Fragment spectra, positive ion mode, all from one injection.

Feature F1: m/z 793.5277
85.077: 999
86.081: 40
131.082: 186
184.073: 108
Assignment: Low-mass fragments fit 131.082 C5H11N2O2+, 85.077 C4H9N2+. Observed at 6.0 min.

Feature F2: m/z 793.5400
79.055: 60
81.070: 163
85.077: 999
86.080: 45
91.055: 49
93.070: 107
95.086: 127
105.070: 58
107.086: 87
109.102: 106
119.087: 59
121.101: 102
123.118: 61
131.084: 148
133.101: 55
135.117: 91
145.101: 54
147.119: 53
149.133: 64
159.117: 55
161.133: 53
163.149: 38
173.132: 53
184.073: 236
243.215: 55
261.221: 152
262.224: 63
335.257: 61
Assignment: Low-mass fragments fit 173.132 C13H17+, 161.133 C12H17+, 159.117 C12H15+, 149.133 C11H17+, 145.101 C11H13+, 135.117 C10H15+, 133.101 C10H13+, 109.102 C8H13+, 107.086 C8H11+, 105.070 C8H9+, 95.086 C7H11+, 93.070 C7H9+, 85.077 C4H9N2+, 81.070 C6H9+, 79.055 C6H7+. Observed at 6.1 min.

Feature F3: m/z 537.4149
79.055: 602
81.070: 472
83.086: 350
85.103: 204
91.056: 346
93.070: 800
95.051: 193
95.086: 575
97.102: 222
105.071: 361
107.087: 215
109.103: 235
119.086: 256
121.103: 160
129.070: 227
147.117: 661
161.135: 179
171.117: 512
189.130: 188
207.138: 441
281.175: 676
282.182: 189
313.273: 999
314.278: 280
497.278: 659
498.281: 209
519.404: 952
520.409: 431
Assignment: Ion formula probably C32H57O6+. Observed at 6.2 min.
Annotated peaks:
- 519.404 = C32H55O5+ (H2O lost)
- 313.273 = C19H37O3+
- 282.182 = C16H26O4+•
- 281.175 = C16H25O4+
- 207.138 = C13H19O2+
- 171.117 = C13H15+
- 147.117 = C11H15+
- 129.070 = C10H9+
- 119.086 = C9H11+
- 97.102 = C7H13+
- 95.086 = C7H11+
- 93.070 = C7H9+
- 83.086 = C6H11+
- 81.070 = C6H9+
- 79.055 = C6H7+

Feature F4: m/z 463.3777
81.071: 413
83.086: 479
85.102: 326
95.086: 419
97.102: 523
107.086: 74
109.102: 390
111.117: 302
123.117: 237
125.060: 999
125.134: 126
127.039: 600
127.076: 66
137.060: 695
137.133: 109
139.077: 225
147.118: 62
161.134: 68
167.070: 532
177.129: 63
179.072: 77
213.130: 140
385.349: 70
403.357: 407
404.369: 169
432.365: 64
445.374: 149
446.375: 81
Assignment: Ion C29H51O4+, likely [M+H]+ of C29H50O4; structure open. Observed at 6.2 min.
Structure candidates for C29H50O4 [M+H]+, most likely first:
- Alpha-Tocospiro A, CC(=O)C1(O)C(C)=C(C)C(=O)C12CCC(C)(CCCC(C)CCCC(C)CCCC(C)C)O2 0.13
- CC(=O)C12OC(C)(CCCC(C)CCCC(C)CCCC(C)C)CCC1(O)C(=O)C(C)=C2C 0.05
- CC1=C(C)C(=O)C2(CCC(C)(O)CCCC(C)CCCC(C)CCCC(C)C)OC2(C)C1=O 0.05
- none of these 0.77
Annotated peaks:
- 403.357 = C27H47O2+ (C2H4O2 lost)
- 385.349 = C27H45O+ (C2H6O3 lost)
- 177.129 = C12H17O+
- 167.070 = C9H11O3+
- 147.118 = C11H15+
- 137.133 = C10H17+
- 137.060 = C8H9O2+
- 127.076 = C7H11O2+
- 127.039 = C6H7O3+
- 125.134 = C9H17+
- 125.060 = C7H9O2+
- 123.117 = C9H15+
- 111.117 = C8H15+
- 109.102 = C8H13+
- 107.086 = C8H11+
- 97.102 = C7H13+
- 95.086 = C7H11+
- 85.102 = C6H13+
- 83.086 = C6H11+
- 81.071 = C6H9+

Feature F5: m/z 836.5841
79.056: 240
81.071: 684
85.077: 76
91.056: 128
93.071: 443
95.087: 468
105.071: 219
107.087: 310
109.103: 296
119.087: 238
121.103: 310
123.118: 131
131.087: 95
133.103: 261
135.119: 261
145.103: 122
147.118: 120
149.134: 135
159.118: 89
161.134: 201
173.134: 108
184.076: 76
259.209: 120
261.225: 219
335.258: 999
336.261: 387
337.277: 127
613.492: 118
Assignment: Low-mass fragments fit 159.118 C12H15+, 81.071 C6H9+. Observed at 6.3 min.

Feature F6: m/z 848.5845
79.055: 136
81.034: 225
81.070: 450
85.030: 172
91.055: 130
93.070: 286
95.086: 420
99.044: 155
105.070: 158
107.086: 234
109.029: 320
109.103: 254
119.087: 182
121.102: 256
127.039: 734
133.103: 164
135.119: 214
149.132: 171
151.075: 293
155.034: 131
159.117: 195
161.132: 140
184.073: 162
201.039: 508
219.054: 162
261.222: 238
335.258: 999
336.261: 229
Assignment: Low-mass fragments fit 161.132 C12H17+, 159.117 C12H15+, 149.132 C11H17+, 127.039 C6H7O3+, 109.029 C6H5O2+, 107.086 C8H11+, 105.070 C8H9+, 99.044 C5H7O2+, 95.086 C7H11+, 93.070 C7H9+, 91.055 C7H7+, 81.070 C6H9+, 81.034 C5H5O+, 79.055 C6H7+. Observed at 6.3 min.

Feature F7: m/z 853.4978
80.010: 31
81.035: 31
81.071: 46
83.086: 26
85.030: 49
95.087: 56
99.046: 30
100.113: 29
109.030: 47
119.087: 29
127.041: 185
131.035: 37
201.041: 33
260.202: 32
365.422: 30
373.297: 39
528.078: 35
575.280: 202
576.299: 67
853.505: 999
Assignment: Low-mass fragments fit 95.087 C7H11+, 83.086 C6H11+. Observed at 6.3 min.

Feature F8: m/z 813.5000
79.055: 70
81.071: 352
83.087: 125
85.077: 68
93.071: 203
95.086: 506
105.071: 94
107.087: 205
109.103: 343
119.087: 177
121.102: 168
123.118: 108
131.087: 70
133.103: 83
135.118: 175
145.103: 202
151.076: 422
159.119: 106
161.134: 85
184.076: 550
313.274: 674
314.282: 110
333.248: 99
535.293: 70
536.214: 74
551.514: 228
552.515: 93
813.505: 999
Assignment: Low-mass fragments fit 95.086 C7H11+. Observed at 6.4 min.

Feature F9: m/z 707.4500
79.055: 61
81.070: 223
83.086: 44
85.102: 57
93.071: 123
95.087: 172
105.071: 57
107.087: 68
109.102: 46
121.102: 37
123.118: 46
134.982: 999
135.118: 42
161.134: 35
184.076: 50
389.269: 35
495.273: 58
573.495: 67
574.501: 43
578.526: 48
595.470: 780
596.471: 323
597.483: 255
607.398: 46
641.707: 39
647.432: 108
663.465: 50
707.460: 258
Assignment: Mass differences fit C2H4O2 to 647.432. Low-mass fragments fit 81.070 C6H9+. Observed at 6.5 min.

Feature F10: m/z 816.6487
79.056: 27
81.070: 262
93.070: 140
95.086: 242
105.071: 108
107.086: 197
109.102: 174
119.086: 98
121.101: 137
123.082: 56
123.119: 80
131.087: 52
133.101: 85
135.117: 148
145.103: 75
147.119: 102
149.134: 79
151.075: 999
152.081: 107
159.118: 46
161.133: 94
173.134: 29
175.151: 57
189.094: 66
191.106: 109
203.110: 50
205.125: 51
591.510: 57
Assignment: Low-mass fragments fit 161.133 C12H17+, 135.117 C10H15+, 133.101 C10H13+, 119.086 C9H11+, 109.102 C8H13+, 107.086 C8H11+, 95.086 C7H11+, 93.070 C7H9+, 81.070 C6H9+. Observed at 6.5 min.

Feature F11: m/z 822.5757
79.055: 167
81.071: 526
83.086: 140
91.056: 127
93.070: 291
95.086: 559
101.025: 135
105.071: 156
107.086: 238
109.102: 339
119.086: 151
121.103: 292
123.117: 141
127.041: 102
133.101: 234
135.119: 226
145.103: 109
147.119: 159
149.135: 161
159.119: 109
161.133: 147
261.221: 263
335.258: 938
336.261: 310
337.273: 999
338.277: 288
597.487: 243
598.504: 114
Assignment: Low-mass fragments fit 161.133 C12H17+, 133.101 C10H13+, 123.117 C9H15+, 119.086 C9H11+, 109.102 C8H13+, 107.086 C8H11+, 95.086 C7H11+, 93.070 C7H9+, 83.086 C6H11+, 81.071 C6H9+, 79.055 C6H7+. Observed at 6.6 min.

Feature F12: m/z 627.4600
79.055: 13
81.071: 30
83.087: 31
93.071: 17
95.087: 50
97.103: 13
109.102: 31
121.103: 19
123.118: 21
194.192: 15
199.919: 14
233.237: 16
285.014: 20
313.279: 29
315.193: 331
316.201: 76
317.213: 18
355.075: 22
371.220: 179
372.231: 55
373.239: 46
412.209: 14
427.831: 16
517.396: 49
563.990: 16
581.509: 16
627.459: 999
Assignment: Ion C37H64NaO6+, likely [M+Na]+ of C37H64O6; structure open. This scan alone may not settle the call. Observed at 6.6 min.
Annotated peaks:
- 627.459 = C37H64NaO6+ precursor
- 373.239 = C23H33O4+
- 371.220 = C21H32NaO4+
- 317.213 = C20H29O3+
- 316.201 = C18H29NaO3+•
- 315.193 = C18H28NaO3+
- 109.102 = C8H13+
- 95.087 = C7H11+
- 83.087 = C6H11+

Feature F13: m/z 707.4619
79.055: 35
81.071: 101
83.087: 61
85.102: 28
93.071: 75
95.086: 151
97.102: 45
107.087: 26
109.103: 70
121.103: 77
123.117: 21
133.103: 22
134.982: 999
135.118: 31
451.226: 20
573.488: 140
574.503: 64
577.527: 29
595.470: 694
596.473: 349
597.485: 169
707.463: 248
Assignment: Ion formula probably C38H69NaO8P+. This scan alone may not settle the call. Observed at 6.6 min.
Structure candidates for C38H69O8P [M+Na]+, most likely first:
- CCC=CCC=CCC=CCCCCCCCC(=O)OC(COC(=O)CCCCCCCCCCCCCCC)COP(=O)(O)OC 0.12
- CCCC=CCC=CCCCCCCCC(=O)OC(COC(=O)CCCCCCCC=CCCCCCCCC)COP(=O)(O)OC 0.04
- CCC=CCC=CCC=CCCCCCCCCCC(=O)OC(COC(=O)CCCCCCCCCCCCC)COP(=O)(O)OC 0.04
- none of these 0.80
Annotated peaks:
- 707.463 = C38H69NaO8P+ precursor
- 597.485 = C37H66NaO4+
- 134.982 = CH5NaO4P+
- 97.102 = C7H13+
- 95.086 = C7H11+

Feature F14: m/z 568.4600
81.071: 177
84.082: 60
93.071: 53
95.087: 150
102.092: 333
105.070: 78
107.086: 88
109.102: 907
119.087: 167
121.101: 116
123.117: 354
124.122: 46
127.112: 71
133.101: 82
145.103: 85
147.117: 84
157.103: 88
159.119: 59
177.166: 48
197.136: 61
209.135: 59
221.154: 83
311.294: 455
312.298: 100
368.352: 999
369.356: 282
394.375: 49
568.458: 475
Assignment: Ion C33H62NO6+, likely [M+H]+ of C33H61NO6; structure open. This scan alone may not settle the call. Observed at 6.6 min.
Structure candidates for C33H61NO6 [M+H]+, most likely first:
- CCCCCCCCCCCCCCCCCC(=O)OCCN1C(C)(C)CC(OC(=O)CCC(=O)O)CC1(C)C (in silico) 0.16
- none of these 0.84
Annotated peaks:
- 568.458 = C33H62NO6+ precursor
- 368.352 = C23H46NO2+
- 311.294 = C20H39O2+
- 221.154 = C14H21O2+
- 147.117 = C11H15+
- 133.101 = C10H13+
- 127.112 = C8H15O+
- 123.117 = C9H15+
- 109.102 = C8H13+
- 107.086 = C8H11+
- 105.070 = C8H9+
- 102.092 = C5H12NO+
- 81.071 = C6H9+

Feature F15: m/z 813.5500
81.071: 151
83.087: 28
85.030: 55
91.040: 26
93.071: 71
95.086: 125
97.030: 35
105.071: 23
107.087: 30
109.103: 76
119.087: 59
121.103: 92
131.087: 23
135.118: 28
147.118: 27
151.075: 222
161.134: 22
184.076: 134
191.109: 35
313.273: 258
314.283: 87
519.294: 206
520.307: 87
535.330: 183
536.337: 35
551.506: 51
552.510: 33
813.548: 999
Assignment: Low-mass fragments fit 95.086 C7H11+, 81.071 C6H9+. Observed at 6.7 min.

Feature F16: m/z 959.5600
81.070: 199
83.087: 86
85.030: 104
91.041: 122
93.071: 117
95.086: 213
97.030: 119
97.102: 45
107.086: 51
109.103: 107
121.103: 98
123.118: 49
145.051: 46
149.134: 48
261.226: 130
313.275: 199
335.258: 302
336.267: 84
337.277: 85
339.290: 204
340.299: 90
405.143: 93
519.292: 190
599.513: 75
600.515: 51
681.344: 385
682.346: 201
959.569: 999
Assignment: Low-mass fragments fit 145.051 C7H5N4+, 107.086 C8H11+, 95.086 C7H11+, 81.070 C6H9+. Observed at 6.7 min.

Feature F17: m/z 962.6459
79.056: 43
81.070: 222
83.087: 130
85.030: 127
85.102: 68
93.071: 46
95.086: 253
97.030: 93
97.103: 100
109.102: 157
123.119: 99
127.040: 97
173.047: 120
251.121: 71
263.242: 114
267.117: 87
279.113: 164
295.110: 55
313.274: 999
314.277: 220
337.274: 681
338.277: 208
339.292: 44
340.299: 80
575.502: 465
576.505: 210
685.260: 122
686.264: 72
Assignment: Low-mass fragments fit 109.102 C8H13+, 95.086 C7H11+, 85.102 C6H13+, 81.070 C6H9+. Observed at 6.8 min.

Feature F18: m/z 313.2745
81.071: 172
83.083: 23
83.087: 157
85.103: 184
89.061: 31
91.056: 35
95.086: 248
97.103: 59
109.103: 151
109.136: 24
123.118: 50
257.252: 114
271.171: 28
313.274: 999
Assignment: Ion formula C19H37O3+; adduct and structure open. This scan alone may not settle the call. Observed at 6.8 min.

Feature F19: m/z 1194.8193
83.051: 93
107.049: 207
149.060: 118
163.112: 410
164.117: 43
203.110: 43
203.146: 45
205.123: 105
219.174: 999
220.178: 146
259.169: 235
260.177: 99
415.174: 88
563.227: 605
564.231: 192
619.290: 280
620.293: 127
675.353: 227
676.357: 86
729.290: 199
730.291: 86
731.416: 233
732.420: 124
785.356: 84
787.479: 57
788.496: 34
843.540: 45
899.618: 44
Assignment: [M+NH4]+ of C73H108O12, probably Antioxidant 1010, CC(C)(C)c1cc(CCC(=O)OCC(COC(=O)CCc2cc(C(C)(C)C)c(O)c(C(C)(C)C)c2)(COC(=O)CCc2cc(C(C)(C)C)c(O)c(C(C)(C)C)c2)COC(=O)CCc2cc(C(C)(C)C)c(O)c(C(C)(C)C)c2)cc(C(C)(C)C)c1O. Observed at 6.9 min.
Structure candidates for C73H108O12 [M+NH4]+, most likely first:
- Antioxidant 1010, CC(C)(C)c1cc(CCC(=O)OCC(COC(=O)CCc2cc(C(C)(C)C)c(O)c(C(C)(C)C)c2)(COC(=O)CCc2cc(C(C)(C)C)c(O)c(C(C)(C)C)c2)COC(=O)CCc2cc(C(C)(C)C)c(O)c(C(C)(C)C)c2)cc(C(C)(C)C)c1O 0.83
- none of these 0.17
Annotated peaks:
- 899.618 = C60H83O6+
- 843.540 = C52H75O9+
- 787.479 = C48H67O9+
- 785.356 = C45H53O12+
- 731.416 = C44H59O9+
- 729.290 = C41H45O12+
- 675.353 = C40H51O9+
- 259.169 = C17H23O2+
- 219.174 = C15H23O+ from *Cc1cc(C(C)(C)C)c(O)c(C(C)(C)C)c1
- 205.123 = C13H17O2+
- 163.112 = C11H15O+
- 149.060 = C9H9O2+
- 107.049 = C7H7O+ hydroxybenzyl

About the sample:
Species: Zea mays
Acquired on: Q-Exactive
This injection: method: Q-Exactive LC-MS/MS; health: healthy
Project: 3D-Maize I
Tags: Maize, Metabolomics, LC-MS/MS
MassIVE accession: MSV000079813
